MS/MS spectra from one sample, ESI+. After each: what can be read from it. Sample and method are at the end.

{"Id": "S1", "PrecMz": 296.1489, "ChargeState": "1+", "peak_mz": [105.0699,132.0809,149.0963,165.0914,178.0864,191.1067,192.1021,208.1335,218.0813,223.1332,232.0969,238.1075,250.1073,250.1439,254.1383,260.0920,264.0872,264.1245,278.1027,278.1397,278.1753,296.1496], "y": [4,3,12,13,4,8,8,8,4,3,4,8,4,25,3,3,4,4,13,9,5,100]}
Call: Likely formula C15H21NO5 ([M+H]+, ion C15H22NO5+). (p = 0.87). RT 3.1 min.
Peaks: 105.0699: C8H9+ loss of C7H13NO5; 132.0809: C9H10N+ loss of C6H12O5; 149.0963: C10H13O+ loss of C5H9NO4; 165.0914: C10H13O2+ loss of C5H9NO3; 178.0864: C10H12NO2+ loss of C5H10O3; 191.1067: C12H15O2+ loss of C3H7NO3; 192.1021: C11H14NO2+ loss of C4H8O3; 208.1335: C12H18NO2+ loss of C3H4O3; 218.0813: C12H12NO3+ loss of C3H10O2; 223.1332: C13H19O3+ loss of C2H3NO2; 232.0969: C13H14NO3+ loss of C2H8O2; 238.1075: C12H16NO4+ loss of C3H6O; 250.1073: C13H16NO4+ loss of C2H6O; 250.1439: C14H20NO3+ loss of CH2O2; 254.1383: C13H20NO4+ loss of C2H2O; 278.1397: C15H20NO4+ loss of H2O; 296.1496: precursor

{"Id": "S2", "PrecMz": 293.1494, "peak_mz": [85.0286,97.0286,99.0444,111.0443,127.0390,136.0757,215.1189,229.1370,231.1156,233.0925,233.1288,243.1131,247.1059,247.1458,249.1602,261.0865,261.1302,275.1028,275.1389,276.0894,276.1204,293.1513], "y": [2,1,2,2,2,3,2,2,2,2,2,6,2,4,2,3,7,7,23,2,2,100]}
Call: Likely formula C15H20N2O4 ([M+H]+, ion C15H21N2O4+). (p = 0.81). RT 3.1 min.
Peaks: 85.0286: C4H5O2+; 97.0286: C5H5O2+ loss of C10H16N2O2; 99.0444: C5H7O2+ loss of C10H14N2O2; 111.0443: C6H7O2+ loss of C9H14N2O2; 127.0390: C6H7O3+ loss of C9H14N2O; 136.0757: C8H10NO+ loss of C7H11NO3; 215.1189: C13H15N2O+ loss of C2H6O3; 233.0925: C12H13N2O3+ loss of C3H8O; 233.1288: C13H17N2O2+ loss of C2H4O2; 243.1131: C14H15N2O2+ loss of CH6O2; 249.1602: C14H21N2O2+ loss of CO2; 275.1389: C15H19N2O3+ loss of H2O; 293.1513: precursor

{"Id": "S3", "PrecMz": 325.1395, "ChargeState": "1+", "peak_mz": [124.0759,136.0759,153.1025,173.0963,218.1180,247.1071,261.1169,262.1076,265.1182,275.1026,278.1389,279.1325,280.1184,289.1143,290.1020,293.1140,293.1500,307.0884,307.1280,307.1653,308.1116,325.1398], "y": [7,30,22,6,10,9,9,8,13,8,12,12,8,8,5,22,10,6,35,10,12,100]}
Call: The ion is C15H21N2O6+. (p = 0.99). RT 3.1 min.
Peaks: 124.0759: C7H10NO+; 136.0759: C8H10NO+ loss of C7H11NO5; 153.1025: C8H13N2O+ loss of C7H8O5; 173.0963: C12H13O+ loss of C3H8N2O5; 218.1180: C13H16NO2+ loss of C2H5NO4; 247.1071: C13H15N2O3+ loss of C2H6O3; 262.1076: C14H16NO4+ loss of CH5NO2; 265.1182: C13H17N2O4+ loss of C2H4O2; 275.1026: C14H15N2O4+ loss of CH6O2; 280.1184: C14H18NO5+ loss of CH3NO; 290.1020: C15H16NO5+ loss of H2O + NH3; 293.1140: C14H17N2O5+ loss of CH4O; 325.1398: precursor

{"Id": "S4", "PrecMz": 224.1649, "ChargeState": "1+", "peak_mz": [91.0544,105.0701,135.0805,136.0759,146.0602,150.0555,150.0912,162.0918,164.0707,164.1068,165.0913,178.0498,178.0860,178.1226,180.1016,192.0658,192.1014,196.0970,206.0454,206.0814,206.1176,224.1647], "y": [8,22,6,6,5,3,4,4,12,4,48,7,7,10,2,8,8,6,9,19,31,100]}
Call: Likely formula C13H21NO2 ([M+H]+, ion C13H22NO2+). RT 3.1 min.

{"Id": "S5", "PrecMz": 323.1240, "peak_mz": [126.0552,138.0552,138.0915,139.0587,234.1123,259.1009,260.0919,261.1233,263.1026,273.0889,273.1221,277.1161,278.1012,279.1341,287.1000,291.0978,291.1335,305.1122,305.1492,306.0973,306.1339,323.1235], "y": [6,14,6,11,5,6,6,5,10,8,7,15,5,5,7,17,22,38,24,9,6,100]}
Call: Best ion formula, uncertain: C15H19N2O6+. RT 3.1 min.

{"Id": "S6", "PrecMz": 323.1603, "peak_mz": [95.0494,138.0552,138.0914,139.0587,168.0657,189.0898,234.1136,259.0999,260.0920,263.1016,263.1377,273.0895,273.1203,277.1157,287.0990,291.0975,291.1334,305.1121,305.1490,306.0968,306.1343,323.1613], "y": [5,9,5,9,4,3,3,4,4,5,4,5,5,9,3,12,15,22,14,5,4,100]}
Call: Best ion formula, uncertain: C16H23N2O5+. (p = 0.81). RT 3.1 min.
Peaks: 95.0494: C6H7O+; 138.0552: C7H8NO2+ loss of C9H15NO3; 138.0914: C8H12NO+ loss of C8H11NO4; 168.0657: C8H10NO3+ loss of C8H13NO2; 234.1136: C13H16NO3+ loss of C3H7NO2; 260.0920: C14H14NO4+ loss of C2H9NO; 291.1334: C15H19N2O4+ loss of CH4O; 305.1490: C16H21N2O4+ loss of H2O; 306.1343: C16H20NO5+ loss of NH3; 323.1613: precursor

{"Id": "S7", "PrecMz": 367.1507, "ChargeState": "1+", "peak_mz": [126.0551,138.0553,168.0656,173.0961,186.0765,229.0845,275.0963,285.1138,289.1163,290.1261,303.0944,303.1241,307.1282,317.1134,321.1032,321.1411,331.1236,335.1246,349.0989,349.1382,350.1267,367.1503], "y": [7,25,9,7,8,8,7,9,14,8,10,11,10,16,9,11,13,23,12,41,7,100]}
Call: Best ion formula, uncertain: C17H23N2O7+. (p = 0.54). RT 3.1 min.
Peaks: 126.0551: C6H8NO2+; 138.0553: C7H8NO2+; 168.0656: C8H10NO3+ loss of C9H13NO4; 173.0961: C12H13O+ loss of C5H10N2O6; 186.0765: C8H12NO4+ loss of C9H11NO3; 289.1163: C12H19NO7+•; 290.1261: C15H18N2O4+•; 307.1282: C15H19N2O5+ loss of C2H4O2; 317.1134: C16H17N2O5+ loss of CH6O2; 335.1246: C16H19N2O6+ loss of CH4O; 367.1503: precursor

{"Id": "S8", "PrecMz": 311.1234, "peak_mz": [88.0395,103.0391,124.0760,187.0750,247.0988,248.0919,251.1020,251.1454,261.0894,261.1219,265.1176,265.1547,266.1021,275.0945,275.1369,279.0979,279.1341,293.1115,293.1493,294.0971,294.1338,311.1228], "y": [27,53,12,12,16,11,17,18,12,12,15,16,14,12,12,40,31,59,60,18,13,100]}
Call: The ion is C14H19N2O6+. A better scan would help confirm this. (p = 0.94). RT 3.1 min.
Peaks: 88.0395: C3H6NO2+; 103.0391: C4H7O3+; 124.0760: C7H10NO+ loss of C7H9NO5; 187.0750: C12H11O2+ loss of C2H8N2O4; 248.0919: C13H14NO4+ loss of CH5NO2; 251.1020: C12H15N2O4+ loss of C2H4O2; 265.1176: C13H17N2O4+ loss of CH2O2; 266.1021: C13H16NO5+ loss of CH3NO; 279.0979: C13H15N2O5+ loss of CH4O; 294.0971: C14H16NO6+ loss of NH3; 311.1228: precursor

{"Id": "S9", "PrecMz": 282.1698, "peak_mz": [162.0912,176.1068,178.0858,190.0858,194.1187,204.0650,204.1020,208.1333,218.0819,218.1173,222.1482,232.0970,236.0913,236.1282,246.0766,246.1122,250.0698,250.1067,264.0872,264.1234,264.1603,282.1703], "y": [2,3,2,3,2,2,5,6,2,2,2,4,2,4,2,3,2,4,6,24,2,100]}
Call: Likely formula C15H23NO4 ([M+H]+, ion C15H24NO4+). RT 3.1 min.

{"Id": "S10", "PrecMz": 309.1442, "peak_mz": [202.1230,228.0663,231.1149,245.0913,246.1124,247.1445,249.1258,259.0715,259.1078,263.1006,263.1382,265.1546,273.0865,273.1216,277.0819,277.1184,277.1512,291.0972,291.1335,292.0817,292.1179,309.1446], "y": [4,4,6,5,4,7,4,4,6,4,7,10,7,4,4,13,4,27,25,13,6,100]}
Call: Best ion formula, uncertain: C15H21N2O5+. A better scan would help confirm this. (p = 0.87). RT 3.2 min.
Peaks: 202.1230: C13H16NO+ loss of C2H5NO4; 228.0663: C13H10NO3+ loss of C2H11NO2; 246.1124: C14H16NO3+ loss of CH5NO2; 247.1445: C14H19N2O2+ loss of CH2O3; 259.1078: C14H15N2O3+ loss of CH6O2; 265.1546: C14H21N2O3+ loss of CO2; 277.1184: C14H17N2O4+ loss of CH4O; 291.1335: C15H19N2O4+ loss of H2O; 292.1179: C15H18NO5+ loss of NH3; 309.1446: precursor

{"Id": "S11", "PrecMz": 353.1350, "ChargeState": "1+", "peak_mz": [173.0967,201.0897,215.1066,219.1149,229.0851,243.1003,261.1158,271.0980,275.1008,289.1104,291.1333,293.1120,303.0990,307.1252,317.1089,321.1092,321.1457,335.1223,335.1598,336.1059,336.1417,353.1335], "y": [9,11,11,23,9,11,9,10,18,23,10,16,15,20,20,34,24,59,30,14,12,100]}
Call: Best ion formula, uncertain: C16H21N2O7+. A better scan would help confirm this. RT 3.2 min.

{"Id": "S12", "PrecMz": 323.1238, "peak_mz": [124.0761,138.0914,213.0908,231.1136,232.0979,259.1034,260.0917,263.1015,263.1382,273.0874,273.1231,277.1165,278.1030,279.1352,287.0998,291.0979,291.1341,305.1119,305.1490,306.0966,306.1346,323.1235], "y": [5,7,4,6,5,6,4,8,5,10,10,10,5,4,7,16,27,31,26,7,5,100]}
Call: Best ion formula, uncertain: C15H19N2O6+. RT 3.2 min.

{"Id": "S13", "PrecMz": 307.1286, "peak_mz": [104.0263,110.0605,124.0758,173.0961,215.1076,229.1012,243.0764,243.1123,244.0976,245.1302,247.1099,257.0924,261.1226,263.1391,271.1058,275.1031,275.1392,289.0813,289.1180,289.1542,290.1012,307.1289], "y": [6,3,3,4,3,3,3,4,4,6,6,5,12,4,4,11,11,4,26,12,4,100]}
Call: Best ion formula, uncertain: C15H19N2O5+. (p = 0.85). RT 3.2 min.
Peaks: 104.0263: C7H4O+•; 110.0605: C6H8NO+ loss of C9H11NO4; 124.0758: C7H10NO+ loss of C8H9NO4; 173.0961: C12H13O+ loss of C3H6N2O4; 215.1076: C14H15O2+ loss of CH4N2O3; 243.0764: C13H11N2O3+ loss of C2H8O2; 243.1123: C14H15N2O2+ loss of CH2O2 + H2O; 244.0976: C14H14NO3+ loss of CH5NO2; 257.0924: C14H13N2O3+ loss of CH6O2; 263.1391: C14H19N2O3+ loss of CO2; 275.1031: C14H15N2O4+ loss of CH4O; 289.1180: C15H17N2O4+ loss of H2O; 307.1289: precursor

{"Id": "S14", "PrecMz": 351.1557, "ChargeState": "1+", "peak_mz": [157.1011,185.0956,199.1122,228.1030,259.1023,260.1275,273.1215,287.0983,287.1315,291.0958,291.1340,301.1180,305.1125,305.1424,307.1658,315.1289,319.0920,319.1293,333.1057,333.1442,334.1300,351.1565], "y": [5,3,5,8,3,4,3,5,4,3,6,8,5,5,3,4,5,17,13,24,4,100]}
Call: Best ion formula, uncertain: C17H23N2O6+. (p = 0.85). RT 3.2 min.
Peaks: 157.1011: C12H13+ loss of C5H10N2O6; 185.0956: C13H13O+ loss of C4H10N2O5; 199.1122: C14H15O+ loss of C3H8N2O5; 228.1030: C14H14NO2+ loss of C3H9NO4; 260.1275: C15H18NO3+ loss of C2H5NO3; 273.1215: C12H19NO6+•; 291.1340: C15H19N2O4+ loss of C2H4O2; 301.1180: C16H17N2O4+ loss of CH6O2; 305.1125: C15H17N2O5+ loss of C2H6O; 307.1658: C16H23N2O4+ loss of CO2; 319.1293: C16H19N2O5+ loss of CH4O; 333.1442: C17H21N2O5+ loss of H2O; 334.1300: C17H20NO6+ loss of NH3; 351.1565: precursor

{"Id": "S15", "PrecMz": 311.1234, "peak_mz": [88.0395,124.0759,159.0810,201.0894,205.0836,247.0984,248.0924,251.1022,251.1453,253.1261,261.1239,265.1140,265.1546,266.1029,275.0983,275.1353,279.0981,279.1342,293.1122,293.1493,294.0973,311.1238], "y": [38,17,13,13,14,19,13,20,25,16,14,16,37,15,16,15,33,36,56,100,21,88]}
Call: Best ion formula, uncertain: C14H19N2O6+. The call may need more than this one scan. RT 3.2 min.

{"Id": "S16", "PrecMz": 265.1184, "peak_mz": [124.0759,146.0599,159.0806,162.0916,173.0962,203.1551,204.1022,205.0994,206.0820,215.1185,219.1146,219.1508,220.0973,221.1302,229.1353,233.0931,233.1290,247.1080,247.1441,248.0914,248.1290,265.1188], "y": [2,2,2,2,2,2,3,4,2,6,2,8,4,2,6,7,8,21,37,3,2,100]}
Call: The ion is C13H17N2O4+. RT 3.2 min.

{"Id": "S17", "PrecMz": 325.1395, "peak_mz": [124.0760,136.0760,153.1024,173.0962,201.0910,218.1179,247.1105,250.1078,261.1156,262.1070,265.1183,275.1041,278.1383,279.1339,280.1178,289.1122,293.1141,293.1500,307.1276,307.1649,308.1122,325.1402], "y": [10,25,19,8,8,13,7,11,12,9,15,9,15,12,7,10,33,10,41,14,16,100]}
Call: The ion is C15H21N2O6+. (p = 0.99). RT 3.3 min.
Peaks: 124.0760: C7H10NO+; 136.0760: C8H10NO+ loss of C7H11NO5; 153.1024: C8H13N2O+ loss of C7H8O5; 173.0962: C12H13O+ loss of C3H8N2O5; 201.0910: C13H13O2+ loss of C2H8N2O4; 218.1179: C13H16NO2+ loss of C2H5NO4; 250.1078: C13H16NO4+ loss of C2H5NO2; 262.1070: C14H16NO4+ loss of CH5NO2; 265.1183: C13H17N2O4+ loss of C2H4O2; 279.1339: C14H19N2O4+ loss of CH2O2; 280.1178: C14H18NO5+ loss of CH3NO; 293.1141: C14H17N2O5+ loss of CH4O; 308.1122: C15H18NO6+ loss of NH3; 325.1402: precursor

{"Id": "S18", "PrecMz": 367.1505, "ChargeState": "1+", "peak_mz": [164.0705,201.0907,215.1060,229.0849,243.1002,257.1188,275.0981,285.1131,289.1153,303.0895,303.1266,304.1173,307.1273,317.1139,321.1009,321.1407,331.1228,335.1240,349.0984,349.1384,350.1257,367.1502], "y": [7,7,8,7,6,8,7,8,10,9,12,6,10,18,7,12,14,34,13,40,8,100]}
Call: Mass differences fit CH4O to 335.1240, C8H13NO5 to 164.0705. RT 3.3 min.

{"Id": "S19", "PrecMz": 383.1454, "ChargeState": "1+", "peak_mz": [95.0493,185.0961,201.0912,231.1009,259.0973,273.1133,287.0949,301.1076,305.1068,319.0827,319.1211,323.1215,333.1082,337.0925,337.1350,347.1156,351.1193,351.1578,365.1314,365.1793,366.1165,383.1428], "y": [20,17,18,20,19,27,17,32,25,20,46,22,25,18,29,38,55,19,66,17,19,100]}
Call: Mass differences fit CH4O to 351.1193. Small ions: 95.0493 C6H7O+. RT 3.3 min.

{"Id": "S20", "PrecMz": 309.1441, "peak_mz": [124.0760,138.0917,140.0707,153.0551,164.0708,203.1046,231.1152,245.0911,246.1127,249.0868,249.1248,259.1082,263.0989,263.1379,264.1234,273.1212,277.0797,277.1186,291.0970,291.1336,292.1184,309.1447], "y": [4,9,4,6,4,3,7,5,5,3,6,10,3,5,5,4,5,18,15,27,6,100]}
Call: Best ion formula, uncertain: C15H21N2O5+. (p = 0.76). RT 3.3 min.
Peaks: 124.0760: C7H10NO+ loss of C8H11NO4; 138.0917: C8H12NO+ loss of C7H9NO4; 140.0707: C7H10NO2+ loss of C8H11NO3; 153.0551: C8H9O3+ loss of C7H12N2O2; 164.0708: C9H10NO2+ loss of C6H11NO3; 246.1127: C14H16NO3+ loss of CH5NO2; 249.0868: C12H13N2O4+ loss of C3H8O; 259.1082: C14H15N2O3+ loss of CH6O2; 264.1234: C14H18NO4+ loss of CH3NO; 277.1186: C14H17N2O4+ loss of CH4O; 291.1336: C15H19N2O4+ loss of H2O; 292.1184: C15H18NO5+ loss of NH3; 309.1447: precursor

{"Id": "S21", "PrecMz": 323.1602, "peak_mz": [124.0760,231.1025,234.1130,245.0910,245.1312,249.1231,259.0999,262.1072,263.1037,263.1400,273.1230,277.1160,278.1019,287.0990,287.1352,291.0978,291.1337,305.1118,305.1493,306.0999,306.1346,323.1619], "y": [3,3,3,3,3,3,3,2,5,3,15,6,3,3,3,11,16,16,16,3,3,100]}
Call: Best ion formula, uncertain: C16H23N2O5+. (p = 0.81). RT 3.4 min.
Peaks: 124.0760: C7H10NO+ loss of C9H13NO4; 231.1025: C14H15O3+ loss of C2H8N2O2; 234.1130: C13H16NO3+ loss of C3H7NO2; 249.1231: C13H17N2O3+ loss of C3H6O2; 262.1072: C14H16NO4+ loss of C2H7NO; 263.1037: C13H15N2O4+ loss of C3H8O; 263.1400: C14H19N2O3+ loss of C2H4O2; 273.1230: C15H17N2O3+ loss of CH6O2; 278.1019: C14H16NO5+ loss of C2H7N; 291.1337: C15H19N2O4+ loss of CH4O; 305.1493: C16H21N2O4+ loss of H2O; 306.1346: C16H20NO5+ loss of NH3; 323.1619: precursor

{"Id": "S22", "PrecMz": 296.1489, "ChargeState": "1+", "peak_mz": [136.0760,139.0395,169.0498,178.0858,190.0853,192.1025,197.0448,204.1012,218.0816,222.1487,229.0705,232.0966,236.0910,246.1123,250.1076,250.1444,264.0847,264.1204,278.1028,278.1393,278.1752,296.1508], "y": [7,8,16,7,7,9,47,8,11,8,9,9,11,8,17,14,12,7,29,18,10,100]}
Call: Likely formula C15H21NO5 ([M+H]+, ion C15H22NO5+). (p = 0.80). RT 3.4 min.
Peaks: 136.0760: C8H10NO+ loss of C7H12O4; 139.0395: C7H7O3+ loss of C8H15NO2; 169.0498: C8H9O4+ loss of C7H13NO; 178.0858: C10H12NO2+ loss of C5H10O3; 192.1025: C11H14NO2+ loss of C4H8O3; 197.0448: C9H9O5+ loss of C6H13N; 204.1012: C12H14NO2+ loss of C3H8O3; 218.0816: C12H12NO3+ loss of C3H10O2; 222.1487: C13H20NO2+ loss of C2H2O3; 232.0966: C13H14NO3+ loss of C2H8O2; 236.0910: C12H14NO4+ loss of C3H8O; 246.1123: C14H16NO3+ loss of CH6O2; 250.1076: C13H16NO4+ loss of C2H6O; 250.1444: C14H20NO3+ loss of CH2O2; 278.1393: C15H20NO4+ loss of H2O; 296.1508: precursor

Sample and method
Source given for the study: environmental samples
Instrument: Q-Exactive
Study design: Non-targeted LC-MS/MS of dissolved organic matter extracts from seawater at a pier. Runs appear to cover different sample volumes or extraction amounts (100, 500, 1000, 1L1g) with five replicates each plus blanks.
Preparation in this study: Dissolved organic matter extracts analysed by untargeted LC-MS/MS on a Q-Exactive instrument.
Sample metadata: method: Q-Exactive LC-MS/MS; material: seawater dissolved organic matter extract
Dataset: DOM Scripps Pier - 02162016
MassIVE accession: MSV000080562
